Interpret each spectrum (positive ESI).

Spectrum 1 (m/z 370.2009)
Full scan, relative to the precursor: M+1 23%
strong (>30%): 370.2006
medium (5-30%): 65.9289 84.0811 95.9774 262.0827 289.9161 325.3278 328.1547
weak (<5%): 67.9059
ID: Tentative composition C22H28NO4+. This spectrum alone may not be enough to confirm it. Retention 749 s.

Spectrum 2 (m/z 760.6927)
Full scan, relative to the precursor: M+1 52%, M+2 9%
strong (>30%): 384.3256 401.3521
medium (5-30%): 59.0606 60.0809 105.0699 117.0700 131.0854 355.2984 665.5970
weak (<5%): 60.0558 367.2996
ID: Small ions: 131.0854 C10H11+, 117.0700 C9H9+, 105.0699 C8H9+, 60.0809 C3H10N+, 59.0606 C2H7N2+. Retention 753 s.

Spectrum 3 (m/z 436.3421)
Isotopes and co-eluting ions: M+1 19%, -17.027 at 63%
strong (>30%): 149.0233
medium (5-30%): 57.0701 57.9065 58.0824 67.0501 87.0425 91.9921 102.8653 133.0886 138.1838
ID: Tentative composition C26H46NO4+. Some main peaks are unassigned, so the spectrum may be mixed. Retention 758 s.

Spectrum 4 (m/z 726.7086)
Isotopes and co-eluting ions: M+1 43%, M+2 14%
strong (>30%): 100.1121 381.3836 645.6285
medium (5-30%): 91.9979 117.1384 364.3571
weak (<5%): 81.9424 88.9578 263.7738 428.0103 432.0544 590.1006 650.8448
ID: Small ions: 117.1384 C6H17N2+, 100.1121 C6H14N+. Formula candidates: C44H92N3O4+ (score 0.21, explains 72%). Retention 766 s.

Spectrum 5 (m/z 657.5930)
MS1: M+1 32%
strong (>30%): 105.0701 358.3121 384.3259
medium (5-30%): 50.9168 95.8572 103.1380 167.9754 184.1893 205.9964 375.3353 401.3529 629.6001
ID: Losses from the precursor: CO to 629.6001. Small ions: 105.0701 C8H9+. Retention 795 s.

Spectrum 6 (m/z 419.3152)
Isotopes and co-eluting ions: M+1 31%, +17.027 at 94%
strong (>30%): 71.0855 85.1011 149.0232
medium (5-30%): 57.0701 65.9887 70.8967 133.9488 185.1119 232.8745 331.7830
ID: Formula candidates: C26H43O4+ (score 0.77, explains 62%). If C26H43O4+: peaks explained: 149.0232 C8H5O3+, 85.1011 C6H13+, 71.0855 C5H11+, 57.0701 C4H9+. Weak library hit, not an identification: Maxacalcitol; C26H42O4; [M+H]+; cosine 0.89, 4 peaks. Retention 800 s.

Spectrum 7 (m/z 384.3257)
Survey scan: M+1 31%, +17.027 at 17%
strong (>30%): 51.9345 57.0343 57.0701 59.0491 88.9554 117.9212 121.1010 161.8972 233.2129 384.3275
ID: Tentative composition C26H42NO+. Estimated probability 0.65. Retention 818 s.
Peaks:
  384.3275 C26H42NO+ precursor
  233.2129 C16H27N+•
  121.1010 C9H13+
  59.0491 C3H7O+
  57.0701 C4H9+
  57.0343 C3H5O+

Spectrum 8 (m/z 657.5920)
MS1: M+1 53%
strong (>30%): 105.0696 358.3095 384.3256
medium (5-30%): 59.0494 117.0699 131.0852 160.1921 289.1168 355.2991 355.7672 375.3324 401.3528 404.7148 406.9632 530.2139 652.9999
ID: Tentative composition C42H77N2O3+. Estimated probability 0.65. Retention 851 s.
Peaks:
  401.3528 C26H45N2O+
  384.3256 C26H42NO+
  358.3095 C24H40NO+
  355.2991 C25H39O+
  131.0852 C10H11+
  117.0699 C9H9+
  105.0696 C8H9+
  59.0494 C3H7O+

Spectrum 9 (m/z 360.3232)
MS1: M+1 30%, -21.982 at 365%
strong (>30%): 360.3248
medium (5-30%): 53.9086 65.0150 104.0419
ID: The ion is C22H43NNaO+. Another ion of the same compound would help confirm this. Retention 852 s.

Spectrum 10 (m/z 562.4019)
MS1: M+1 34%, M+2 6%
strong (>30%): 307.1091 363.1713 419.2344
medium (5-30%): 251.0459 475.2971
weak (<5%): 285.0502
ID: Formula candidates: C33H57NO4P+ (score 0.86, explains 90%). Top candidate: [M+H]+ of C33H56NO4P. If C33H57NO4P+: fragment formulas: 475.2971 C28H44O4P+, 419.2344 C24H36O4P+, 363.1713 C20H28O4P+, 307.1091 C16H20O4P+, 251.0459 C12H12O4P+. Retention 859 s.

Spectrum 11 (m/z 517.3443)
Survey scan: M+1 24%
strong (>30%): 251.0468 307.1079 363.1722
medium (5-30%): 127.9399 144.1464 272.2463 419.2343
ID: Tentative composition C31H50O4P+. Estimated probability 0.59. Retention 861 s.
Possible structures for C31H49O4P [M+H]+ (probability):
  CC(C)OP(=O)(Oc1ccc(C(C)(C)C)cc1C(C)(C)C)Oc1ccc(C(C)(C)C)cc1C(C)(C)C (in silico) 0.12
  something else 0.88
Peaks:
  419.2343 C24H36O4P+ (C7H14 lost)
  363.1722 C20H28O4P+ (C11H22 lost)
  307.1079 C16H20O4P+
  251.0468 C12H12O4P+

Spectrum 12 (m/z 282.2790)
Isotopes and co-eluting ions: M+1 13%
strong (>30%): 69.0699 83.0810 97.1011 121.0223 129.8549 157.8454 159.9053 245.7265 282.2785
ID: Tentative composition C18H36NO+. Some main peaks are unassigned, so the spectrum may be mixed. Retention 869 s.

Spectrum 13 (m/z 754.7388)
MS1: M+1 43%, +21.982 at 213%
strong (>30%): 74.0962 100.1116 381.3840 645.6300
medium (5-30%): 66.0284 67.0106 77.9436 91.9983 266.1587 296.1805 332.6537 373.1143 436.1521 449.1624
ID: Small ions: 100.1116 C6H14N+, 74.0962 C4H12N+. Retention 876 s.

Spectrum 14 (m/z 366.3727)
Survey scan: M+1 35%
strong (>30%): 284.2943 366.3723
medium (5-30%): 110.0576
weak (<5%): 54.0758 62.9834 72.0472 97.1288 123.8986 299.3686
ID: Tentative composition C24H48NO+. Estimated probability 0.71. Retention 909 s.
Possible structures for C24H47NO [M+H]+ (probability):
  N-cyclohexyloctadecanamide, CCCCCCCCCCCCCCCCCC(=O)NC1CCCCC1 0.11
  something else 0.89
Peaks:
  366.3723 C24H48NO+ precursor
  284.2943 C18H38NO+ (C6H10 lost)

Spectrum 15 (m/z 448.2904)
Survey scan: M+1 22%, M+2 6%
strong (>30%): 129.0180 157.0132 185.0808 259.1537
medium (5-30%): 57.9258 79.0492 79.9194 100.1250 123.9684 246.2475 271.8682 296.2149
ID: Tentative composition C22H42NO8+. Estimated probability 0.61. Retention 917 s.
Peaks:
  259.1537 C13H23O5+ (C9H19NO3 lost)
  185.0808 C9H13O4+
  157.0132 C6H5O5+
  129.0180 C5H5O4+

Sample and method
Organism: Homo sapiens
MS platform: Thermo Q Exactive Orbitrap
Preparation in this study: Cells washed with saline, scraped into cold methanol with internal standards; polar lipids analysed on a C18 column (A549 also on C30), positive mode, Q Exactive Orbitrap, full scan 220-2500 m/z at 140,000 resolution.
Genotype: wild type
Time: 24 hours
Method: reversed phase C30, positive mode
Strain: A549
Material: lung cancer cells
Dataset: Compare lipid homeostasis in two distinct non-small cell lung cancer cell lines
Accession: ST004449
